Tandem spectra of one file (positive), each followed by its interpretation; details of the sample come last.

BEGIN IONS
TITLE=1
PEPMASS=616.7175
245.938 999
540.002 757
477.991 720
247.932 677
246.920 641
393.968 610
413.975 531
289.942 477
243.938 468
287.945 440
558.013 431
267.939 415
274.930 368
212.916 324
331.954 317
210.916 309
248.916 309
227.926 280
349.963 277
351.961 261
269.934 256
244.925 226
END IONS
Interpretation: Reads as inorganic or metal-containing ion. Confidence 0.80. Observed at 282 s.

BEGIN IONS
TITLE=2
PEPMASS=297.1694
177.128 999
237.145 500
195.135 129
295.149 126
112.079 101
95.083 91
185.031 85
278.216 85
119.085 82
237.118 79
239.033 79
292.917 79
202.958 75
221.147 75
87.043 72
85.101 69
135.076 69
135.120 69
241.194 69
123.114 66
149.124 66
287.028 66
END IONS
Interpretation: Ion formula probably C16H25O5+. Confidence 0.68. Observed at 283 s.
Peak assignments: 85.101 C6H13+ | 87.043 C4H7O2+ | 119.085 C9H11+ | 177.128 C12H17O+

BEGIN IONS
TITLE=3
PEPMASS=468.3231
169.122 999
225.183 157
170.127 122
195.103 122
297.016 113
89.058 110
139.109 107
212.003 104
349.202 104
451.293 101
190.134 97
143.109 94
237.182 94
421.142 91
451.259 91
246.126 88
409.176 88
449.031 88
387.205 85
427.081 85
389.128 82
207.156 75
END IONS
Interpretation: Candidate ion formulas, none certain: C28H42N3O3+, score 0.29. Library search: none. Observed at 284 s.

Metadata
Species: Homo sapiens
Acquired on: maXis
Study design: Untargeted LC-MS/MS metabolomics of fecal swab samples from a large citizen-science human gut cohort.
Material: feces
Extract: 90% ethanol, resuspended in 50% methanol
Study: AmericanGut3K dataset
